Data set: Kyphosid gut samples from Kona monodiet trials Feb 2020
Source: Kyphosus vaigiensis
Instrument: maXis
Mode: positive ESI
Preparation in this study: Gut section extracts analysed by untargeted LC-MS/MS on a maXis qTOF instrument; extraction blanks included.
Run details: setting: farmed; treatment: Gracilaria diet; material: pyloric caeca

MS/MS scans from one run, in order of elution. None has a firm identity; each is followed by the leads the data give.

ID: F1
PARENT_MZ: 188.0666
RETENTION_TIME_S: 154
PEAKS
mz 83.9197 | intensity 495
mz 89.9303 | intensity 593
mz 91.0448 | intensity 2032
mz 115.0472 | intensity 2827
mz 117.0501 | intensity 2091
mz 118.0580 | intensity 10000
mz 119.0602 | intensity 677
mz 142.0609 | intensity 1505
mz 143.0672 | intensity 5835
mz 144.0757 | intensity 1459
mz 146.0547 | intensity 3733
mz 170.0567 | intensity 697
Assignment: Neutral losses: CO2 to 144.0757, CH2O2 to 142.0609.

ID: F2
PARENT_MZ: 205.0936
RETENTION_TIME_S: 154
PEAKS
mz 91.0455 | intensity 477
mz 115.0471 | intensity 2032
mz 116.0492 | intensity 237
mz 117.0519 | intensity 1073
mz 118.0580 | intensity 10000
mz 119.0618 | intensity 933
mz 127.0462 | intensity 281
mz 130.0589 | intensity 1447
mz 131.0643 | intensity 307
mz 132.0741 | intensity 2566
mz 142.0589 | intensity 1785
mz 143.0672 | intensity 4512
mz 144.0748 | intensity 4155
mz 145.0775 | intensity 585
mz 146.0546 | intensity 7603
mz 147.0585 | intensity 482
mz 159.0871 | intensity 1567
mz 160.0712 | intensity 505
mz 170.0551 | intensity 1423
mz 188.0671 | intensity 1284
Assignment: Neutral losses: NH3 to 188.0671, CH2O2 to 159.0871.

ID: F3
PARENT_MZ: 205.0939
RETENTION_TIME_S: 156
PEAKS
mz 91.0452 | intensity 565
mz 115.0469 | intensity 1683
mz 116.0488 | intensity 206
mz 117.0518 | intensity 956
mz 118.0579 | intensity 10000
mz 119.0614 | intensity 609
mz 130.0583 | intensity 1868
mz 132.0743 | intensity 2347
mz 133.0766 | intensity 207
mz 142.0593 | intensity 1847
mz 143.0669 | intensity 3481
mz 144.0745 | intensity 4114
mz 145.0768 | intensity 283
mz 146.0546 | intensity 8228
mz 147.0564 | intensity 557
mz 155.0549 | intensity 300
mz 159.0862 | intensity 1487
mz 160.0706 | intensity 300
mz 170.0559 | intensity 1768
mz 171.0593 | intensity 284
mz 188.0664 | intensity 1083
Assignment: Neutral losses: NH3 to 188.0664, H2O + NH3 to 170.0559.

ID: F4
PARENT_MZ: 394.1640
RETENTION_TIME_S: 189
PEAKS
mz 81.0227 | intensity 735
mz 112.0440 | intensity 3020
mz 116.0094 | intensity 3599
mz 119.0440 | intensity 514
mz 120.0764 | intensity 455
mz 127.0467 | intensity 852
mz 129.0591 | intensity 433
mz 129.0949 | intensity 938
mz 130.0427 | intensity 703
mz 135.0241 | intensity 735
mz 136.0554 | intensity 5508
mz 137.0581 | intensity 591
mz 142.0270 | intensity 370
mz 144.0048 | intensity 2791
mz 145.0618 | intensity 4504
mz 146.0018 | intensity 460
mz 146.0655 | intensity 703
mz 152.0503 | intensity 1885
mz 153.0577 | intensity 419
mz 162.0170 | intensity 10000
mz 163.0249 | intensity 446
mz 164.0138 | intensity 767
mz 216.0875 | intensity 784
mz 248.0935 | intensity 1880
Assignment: Ion formula C15H28N3O7S+; adduct and structure open. Likely class: Carboxylic acids and derivatives. A better scan would help confirm this.
Fragment ions: 120.0764 = C3H10N3O2+ | 130.0427 = C4H8N3S+ | 144.0048 = C3H2N3O4+ | 145.0618 = C5H9N2O3+ | 146.0018 = C3H4N3O2S+ | 153.0577 = C5H13O3S+ | 216.0875 = C9H14NO5+

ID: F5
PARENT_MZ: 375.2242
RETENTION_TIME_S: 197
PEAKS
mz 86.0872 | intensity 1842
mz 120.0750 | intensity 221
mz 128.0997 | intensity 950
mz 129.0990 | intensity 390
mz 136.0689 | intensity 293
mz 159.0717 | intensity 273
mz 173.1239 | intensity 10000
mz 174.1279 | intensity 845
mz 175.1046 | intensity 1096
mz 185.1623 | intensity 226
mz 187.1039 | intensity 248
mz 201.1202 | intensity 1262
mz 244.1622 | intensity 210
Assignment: Ion formula C16H31N4O6+; adduct and structure open. A better scan would help confirm this.

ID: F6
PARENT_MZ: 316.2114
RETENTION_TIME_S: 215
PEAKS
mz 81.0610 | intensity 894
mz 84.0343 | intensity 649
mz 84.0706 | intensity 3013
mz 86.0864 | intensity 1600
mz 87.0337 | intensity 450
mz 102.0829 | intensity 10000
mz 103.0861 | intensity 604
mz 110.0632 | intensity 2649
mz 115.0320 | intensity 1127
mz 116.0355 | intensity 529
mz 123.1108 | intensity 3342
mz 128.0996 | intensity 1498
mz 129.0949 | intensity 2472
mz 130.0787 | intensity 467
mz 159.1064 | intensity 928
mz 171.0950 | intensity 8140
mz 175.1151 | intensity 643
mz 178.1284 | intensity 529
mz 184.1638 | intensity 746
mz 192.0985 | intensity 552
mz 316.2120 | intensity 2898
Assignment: Ion formula C16H30NO5+; adduct and structure open. A better scan would help confirm this. Some main peaks are unassigned, so the spectrum may be mixed.

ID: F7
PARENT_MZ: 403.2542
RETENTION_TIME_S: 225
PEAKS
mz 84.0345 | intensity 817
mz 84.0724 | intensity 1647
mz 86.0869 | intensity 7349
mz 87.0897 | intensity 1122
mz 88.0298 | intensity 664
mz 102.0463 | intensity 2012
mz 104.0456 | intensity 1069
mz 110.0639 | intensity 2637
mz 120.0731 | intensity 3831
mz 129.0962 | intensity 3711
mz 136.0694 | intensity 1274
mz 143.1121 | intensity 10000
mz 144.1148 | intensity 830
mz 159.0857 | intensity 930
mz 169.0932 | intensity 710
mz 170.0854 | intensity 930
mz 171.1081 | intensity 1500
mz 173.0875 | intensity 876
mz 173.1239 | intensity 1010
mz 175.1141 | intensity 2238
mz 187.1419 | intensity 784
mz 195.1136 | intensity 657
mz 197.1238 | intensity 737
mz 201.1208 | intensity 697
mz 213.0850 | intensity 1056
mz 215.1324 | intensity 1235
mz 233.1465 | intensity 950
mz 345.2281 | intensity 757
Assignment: Best ion formula, uncertain: C18H35N4O6+. A better scan would help confirm this. Some main peaks are unassigned, so the spectrum may be mixed.

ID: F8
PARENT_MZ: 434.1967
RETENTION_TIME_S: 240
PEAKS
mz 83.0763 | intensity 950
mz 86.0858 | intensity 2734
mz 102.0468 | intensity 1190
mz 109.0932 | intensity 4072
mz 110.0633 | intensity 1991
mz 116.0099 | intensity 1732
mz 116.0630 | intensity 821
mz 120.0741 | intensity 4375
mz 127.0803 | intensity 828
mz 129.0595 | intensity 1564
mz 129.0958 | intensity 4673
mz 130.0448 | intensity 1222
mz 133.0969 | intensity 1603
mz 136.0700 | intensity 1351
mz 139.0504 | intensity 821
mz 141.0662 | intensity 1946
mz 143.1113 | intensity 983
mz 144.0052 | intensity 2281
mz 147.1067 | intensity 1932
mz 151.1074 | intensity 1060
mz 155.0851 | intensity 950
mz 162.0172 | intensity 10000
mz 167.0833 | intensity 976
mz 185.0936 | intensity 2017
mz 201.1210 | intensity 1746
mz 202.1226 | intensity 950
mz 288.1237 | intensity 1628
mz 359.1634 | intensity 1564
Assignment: Best ion formula, uncertain: C18H32N3O7S+. A better scan would help confirm this.
